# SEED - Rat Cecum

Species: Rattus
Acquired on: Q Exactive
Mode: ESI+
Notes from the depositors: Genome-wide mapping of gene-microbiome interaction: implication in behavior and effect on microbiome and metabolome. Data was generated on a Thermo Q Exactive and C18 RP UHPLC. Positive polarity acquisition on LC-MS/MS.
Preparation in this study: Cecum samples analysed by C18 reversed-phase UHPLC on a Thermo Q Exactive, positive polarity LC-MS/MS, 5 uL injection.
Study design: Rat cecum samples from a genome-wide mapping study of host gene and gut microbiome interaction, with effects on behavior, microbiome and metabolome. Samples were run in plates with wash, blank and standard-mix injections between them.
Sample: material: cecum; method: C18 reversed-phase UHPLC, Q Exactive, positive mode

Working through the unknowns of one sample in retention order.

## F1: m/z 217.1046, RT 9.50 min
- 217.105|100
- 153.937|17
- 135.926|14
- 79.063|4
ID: Likely inorganic or metal-containing ion. A better scan would help confirm this.

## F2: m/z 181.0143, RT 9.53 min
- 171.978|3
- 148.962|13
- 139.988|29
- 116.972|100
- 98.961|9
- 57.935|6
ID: Likely inorganic or metal-containing ion.

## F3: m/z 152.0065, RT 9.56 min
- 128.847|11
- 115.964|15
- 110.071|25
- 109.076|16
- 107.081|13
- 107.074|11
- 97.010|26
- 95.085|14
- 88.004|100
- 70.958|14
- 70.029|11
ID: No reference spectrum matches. Formula: undetermined.

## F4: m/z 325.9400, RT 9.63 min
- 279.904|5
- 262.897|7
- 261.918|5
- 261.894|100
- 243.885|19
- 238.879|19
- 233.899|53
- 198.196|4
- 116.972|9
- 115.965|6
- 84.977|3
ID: Likely inorganic or metal-containing ion.

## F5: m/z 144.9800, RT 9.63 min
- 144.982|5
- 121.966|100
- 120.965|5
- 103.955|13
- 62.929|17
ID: Likely inorganic or metal-containing ion. A better scan would help confirm this.

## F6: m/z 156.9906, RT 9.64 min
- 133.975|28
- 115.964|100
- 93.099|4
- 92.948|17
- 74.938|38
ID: Likely inorganic or metal-containing ion.

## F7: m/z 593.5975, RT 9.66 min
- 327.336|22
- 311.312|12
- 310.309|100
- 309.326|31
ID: Likely CCCCCCCCCCCCCCCCCC(=O)NCCNC(=O)CCCCCCCCCCCCCCCCC or a close isomer (C38H76N2O2, [M+H]+).
Chance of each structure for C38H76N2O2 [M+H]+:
  CCCCCCCCCCCCCCCCCC(=O)NCCNC(=O)CCCCCCCCCCCCCCCCC (75%)
  not listed (25%)

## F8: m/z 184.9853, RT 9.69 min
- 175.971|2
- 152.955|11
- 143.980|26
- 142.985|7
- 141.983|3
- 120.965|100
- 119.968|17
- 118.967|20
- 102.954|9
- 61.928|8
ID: Likely inorganic or metal-containing ion.

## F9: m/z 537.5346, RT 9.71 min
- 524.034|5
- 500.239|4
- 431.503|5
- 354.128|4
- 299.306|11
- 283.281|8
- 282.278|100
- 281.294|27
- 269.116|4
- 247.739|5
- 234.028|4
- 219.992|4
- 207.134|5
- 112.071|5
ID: Ion C34H69N2O2+, likely [M+H]+ of C34H68N2O2; structure open. A better scan would help confirm this.
Chance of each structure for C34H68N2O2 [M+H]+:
  N-[2-(hexadecanoylamino)ethyl]hexadecanamide, CCCCCCCCCCCCCCCC(=O)NCCNC(=O)CCCCCCCCCCCCCCC (46%)
  2-hexyl-N-[2-(2-hexyldecanoylamino)ethyl]decanamide, CCCCCCCCC(CCCCCC)C(=O)NCCNC(=O)C(CCCCCC)CCCCCCCC (14%)
  not listed (40%)

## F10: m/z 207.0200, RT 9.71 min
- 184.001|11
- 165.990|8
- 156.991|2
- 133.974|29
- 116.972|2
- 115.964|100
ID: Likely inorganic or metal-containing ion. A better scan would help confirm this.

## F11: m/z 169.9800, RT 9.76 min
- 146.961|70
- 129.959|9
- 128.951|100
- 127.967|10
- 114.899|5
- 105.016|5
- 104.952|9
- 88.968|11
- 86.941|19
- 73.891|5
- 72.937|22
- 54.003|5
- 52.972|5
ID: Likely inorganic or metal-containing ion.

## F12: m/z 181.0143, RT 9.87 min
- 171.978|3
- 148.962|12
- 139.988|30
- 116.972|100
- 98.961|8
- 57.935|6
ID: Likely inorganic or metal-containing ion.

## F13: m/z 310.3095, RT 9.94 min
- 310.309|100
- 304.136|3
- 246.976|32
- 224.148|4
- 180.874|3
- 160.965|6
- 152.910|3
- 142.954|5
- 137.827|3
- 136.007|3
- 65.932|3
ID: Best ion formula, uncertain: C20H40NO+. May be an in-source fragment.

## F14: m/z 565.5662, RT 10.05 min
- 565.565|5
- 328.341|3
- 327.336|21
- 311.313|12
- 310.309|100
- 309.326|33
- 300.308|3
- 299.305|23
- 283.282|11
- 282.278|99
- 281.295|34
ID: Likely N-[2-(hexadecanoylamino)ethyl]octadecanamide, CCCCCCCCCCCCCCCCCC(=O)NCCNC(=O)CCCCCCCCCCCCCCC or a close isomer (C36H72N2O2, [M+H]+).
Chance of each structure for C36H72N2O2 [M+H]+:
  N-[2-(hexadecanoylamino)ethyl]octadecanamide, CCCCCCCCCCCCCCCCCC(=O)NCCNC(=O)CCCCCCCCCCCCCCC (73%)
  not listed (27%)

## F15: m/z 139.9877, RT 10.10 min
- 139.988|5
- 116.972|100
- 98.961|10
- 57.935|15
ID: Likely inorganic or metal-containing ion.

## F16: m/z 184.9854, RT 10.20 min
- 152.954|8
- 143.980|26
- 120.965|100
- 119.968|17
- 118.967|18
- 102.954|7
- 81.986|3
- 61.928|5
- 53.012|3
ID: Likely inorganic or metal-containing ion.

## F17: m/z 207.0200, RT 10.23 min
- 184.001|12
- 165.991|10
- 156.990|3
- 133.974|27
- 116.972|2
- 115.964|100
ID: Likely inorganic or metal-containing ion. A better scan would help confirm this.

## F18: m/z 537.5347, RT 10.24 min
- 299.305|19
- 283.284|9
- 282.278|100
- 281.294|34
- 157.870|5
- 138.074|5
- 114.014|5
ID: Tentatively N-[2-(hexadecanoylamino)ethyl]hexadecanamide, CCCCCCCCCCCCCCCC(=O)NCCNC(=O)CCCCCCCCCCCCCCC or a related isomer (C34H68N2O2, [M+H]+).
Chance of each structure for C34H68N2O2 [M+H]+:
  N-[2-(hexadecanoylamino)ethyl]hexadecanamide, CCCCCCCCCCCCCCCC(=O)NCCNC(=O)CCCCCCCCCCCCCCC (68%)
  not listed (32%)

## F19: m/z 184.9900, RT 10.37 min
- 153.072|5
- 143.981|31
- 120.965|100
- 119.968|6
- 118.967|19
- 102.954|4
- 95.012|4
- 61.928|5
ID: Likely inorganic or metal-containing ion.

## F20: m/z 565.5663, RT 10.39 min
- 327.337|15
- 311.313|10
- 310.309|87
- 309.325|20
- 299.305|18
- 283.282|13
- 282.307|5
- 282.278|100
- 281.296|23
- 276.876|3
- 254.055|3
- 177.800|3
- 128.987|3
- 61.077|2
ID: Likely N-[2-(hexadecanoylamino)ethyl]octadecanamide, CCCCCCCCCCCCCCCCCC(=O)NCCNC(=O)CCCCCCCCCCCCCCC or a close isomer (C36H72N2O2, [M+H]+).
Chance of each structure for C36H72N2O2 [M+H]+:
  N-[2-(hexadecanoylamino)ethyl]octadecanamide, CCCCCCCCCCCCCCCCCC(=O)NCCNC(=O)CCCCCCCCCCCCCCC (73%)
  not listed (27%)

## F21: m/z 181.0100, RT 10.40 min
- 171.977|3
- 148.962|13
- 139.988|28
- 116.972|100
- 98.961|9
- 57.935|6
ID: Likely inorganic or metal-containing ion.

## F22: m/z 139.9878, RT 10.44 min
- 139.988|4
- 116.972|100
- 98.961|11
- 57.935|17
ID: Likely inorganic or metal-containing ion.

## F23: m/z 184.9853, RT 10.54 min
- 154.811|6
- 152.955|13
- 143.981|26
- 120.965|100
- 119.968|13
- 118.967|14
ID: Likely inorganic or metal-containing ion.

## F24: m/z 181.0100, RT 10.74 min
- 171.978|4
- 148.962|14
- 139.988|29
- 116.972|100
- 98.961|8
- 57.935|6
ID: Likely inorganic or metal-containing ion.

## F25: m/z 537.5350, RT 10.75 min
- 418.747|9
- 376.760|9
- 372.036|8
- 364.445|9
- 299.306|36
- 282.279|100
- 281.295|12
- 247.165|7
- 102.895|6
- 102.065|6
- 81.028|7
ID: Tentatively N-[2-(hexadecanoylamino)ethyl]hexadecanamide, CCCCCCCCCCCCCCCC(=O)NCCNC(=O)CCCCCCCCCCCCCCC or a related isomer (C34H68N2O2, [M+H]+).
Chance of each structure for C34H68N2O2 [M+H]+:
  N-[2-(hexadecanoylamino)ethyl]hexadecanamide, CCCCCCCCCCCCCCCC(=O)NCCNC(=O)CCCCCCCCCCCCCCC (59%)
  2-hexyl-N-[2-(2-hexyldecanoylamino)ethyl]decanamide, CCCCCCCCC(CCCCCC)C(=O)NCCNC(=O)C(CCCCCC)CCCCCCCC (10%)
  not listed (31%)
